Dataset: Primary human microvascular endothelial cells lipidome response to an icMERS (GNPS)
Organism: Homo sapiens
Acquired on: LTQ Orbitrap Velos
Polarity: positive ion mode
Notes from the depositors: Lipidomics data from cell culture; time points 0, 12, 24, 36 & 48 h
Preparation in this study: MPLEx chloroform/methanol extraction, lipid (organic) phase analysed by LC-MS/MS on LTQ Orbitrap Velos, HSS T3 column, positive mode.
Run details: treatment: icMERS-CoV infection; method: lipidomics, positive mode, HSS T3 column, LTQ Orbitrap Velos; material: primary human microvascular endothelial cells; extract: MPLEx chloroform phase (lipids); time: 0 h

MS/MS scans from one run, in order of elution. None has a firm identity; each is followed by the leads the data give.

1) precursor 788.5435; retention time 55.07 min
strong (>30%): 184.073 [C5H15NO4P+] 647.499 [C36H72O7P+]
medium (5-30%): 146.981 164.008 185.077 186.077 605.487 [C34H70O6P+] 625.516 729.481 745.477
weak (<5%): 120.966 187.081 603.532 [C39H71O4+]
-> Likely the lipid PS 36:2 (C42H78NO10P, [M+H]+).

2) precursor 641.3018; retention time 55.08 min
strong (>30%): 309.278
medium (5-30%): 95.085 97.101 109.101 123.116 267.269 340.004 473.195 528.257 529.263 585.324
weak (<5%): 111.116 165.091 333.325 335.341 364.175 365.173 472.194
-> Fragments with one fitting formula: 123.116 C9H15+, 109.101 C8H13+, 97.101 C7H13+, 95.085 C7H11+. No formula scored well. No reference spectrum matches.

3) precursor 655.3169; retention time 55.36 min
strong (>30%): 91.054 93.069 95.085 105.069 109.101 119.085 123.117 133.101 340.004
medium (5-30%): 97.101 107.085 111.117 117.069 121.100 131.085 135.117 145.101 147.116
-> Fragments with one fitting formula: 145.101 C11H13+, 135.117 C10H15+, 133.101 C10H13+, 131.085 C10H11+, 123.117 C9H15+, 121.100 C9H13+, 119.085 C9H11+, 117.069 C9H9+, 111.117 C8H15+, 109.101 C8H13+, 107.085 C8H11+, 105.069 C8H9+, 97.101 C7H13+, 95.085 C7H11+, 93.069 C7H9+, 91.054 C7H7+. Tentative formulas, best first: C29H51O16+, score 0.40. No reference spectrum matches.

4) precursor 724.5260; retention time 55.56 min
strong (>30%): 361.345 [C25H45O+] 364.285 [C22H38NO3+]
medium (5-30%): 706.634
-> Composition C41H75NO7P+; not identified further. A better scan would help confirm this.

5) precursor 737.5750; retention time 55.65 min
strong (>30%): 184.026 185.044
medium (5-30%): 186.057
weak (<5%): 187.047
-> Tentative composition C39H82N2O8P+. A better scan would help confirm this.

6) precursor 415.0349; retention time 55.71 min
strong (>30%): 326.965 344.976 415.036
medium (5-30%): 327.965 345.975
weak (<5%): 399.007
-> Reads as inorganic or metal-containing ion.

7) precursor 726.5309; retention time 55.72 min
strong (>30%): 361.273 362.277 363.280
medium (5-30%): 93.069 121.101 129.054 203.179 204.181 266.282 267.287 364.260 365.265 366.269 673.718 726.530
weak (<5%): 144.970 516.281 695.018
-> Tentative composition C41H75NO7P+. The selected precursor is its M+2 isotope peak.

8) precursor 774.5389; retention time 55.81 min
strong (>30%): 390.290
medium (5-30%): 385.333 [C26H43NO+•] 756.677
weak (<5%): 184.068 633.560 [C44H73O2+]
-> Composition C45H77NO7P+; not identified further. Likely class: Glycerophospholipids. A better scan would help confirm this.

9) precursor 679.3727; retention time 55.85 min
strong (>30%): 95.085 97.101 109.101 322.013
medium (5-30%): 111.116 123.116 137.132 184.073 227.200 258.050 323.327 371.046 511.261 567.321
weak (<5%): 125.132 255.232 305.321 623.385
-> Fragments with one fitting formula: 137.132 C10H17+, 123.116 C9H15+, 111.116 C8H15+, 109.101 C8H13+, 97.101 C7H13+, 95.085 C7H11+. No formula scored well. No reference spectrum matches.

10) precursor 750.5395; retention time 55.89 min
strong (>30%): 364.276 387.305 [C29H39+] 390.269 609.552
medium (5-30%): 361.302 362.277 365.263 366.265 386.352 732.572
weak (<5%): 385.284
-> Tentative composition C43H77NO7P+.

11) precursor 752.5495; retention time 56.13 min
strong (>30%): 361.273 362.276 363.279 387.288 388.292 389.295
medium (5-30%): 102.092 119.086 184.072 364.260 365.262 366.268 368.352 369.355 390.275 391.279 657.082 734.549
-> Fragments with one fitting formula: 119.086 C9H11+. No formula scored well. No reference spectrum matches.

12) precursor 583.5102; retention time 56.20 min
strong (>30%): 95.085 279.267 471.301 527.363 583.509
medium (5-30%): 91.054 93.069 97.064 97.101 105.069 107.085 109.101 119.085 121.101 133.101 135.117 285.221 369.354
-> Fragments with one fitting formula: 135.117 C10H15+, 133.101 C10H13+, 121.101 C9H13+, 119.085 C9H11+, 109.101 C8H13+, 107.085 C8H11+, 105.069 C8H9+, 97.101 C7H13+, 97.064 C6H9O+, 95.085 C7H11+, 93.069 C7H9+, 91.054 C7H7+. No formula scored well. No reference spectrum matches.

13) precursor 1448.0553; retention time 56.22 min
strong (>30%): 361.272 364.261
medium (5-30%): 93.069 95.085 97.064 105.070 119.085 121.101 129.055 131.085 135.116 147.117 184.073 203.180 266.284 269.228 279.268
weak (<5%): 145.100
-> Fragments with one fitting formula: 147.117 C11H15+, 135.116 C10H15+, 131.085 C10H11+, 121.101 C9H13+, 119.085 C9H11+, 105.070 C8H9+, 97.064 C6H9O+, 95.085 C7H11+, 93.069 C7H9+. No formula scored well. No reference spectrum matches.

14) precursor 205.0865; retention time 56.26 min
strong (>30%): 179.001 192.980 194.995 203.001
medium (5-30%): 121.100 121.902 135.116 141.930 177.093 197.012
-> Mass differences fit CO to 177.093. No formula scored well. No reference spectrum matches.

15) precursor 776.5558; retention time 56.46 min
strong (>30%): 387.315 390.267
medium (5-30%): 635.549 [C40H76O3P+] 758.588
weak (<5%): 591.571
-> Composition C45H79NO7P+; not identified further. Likely class: Glycerophospholipids. A better scan would help confirm this.
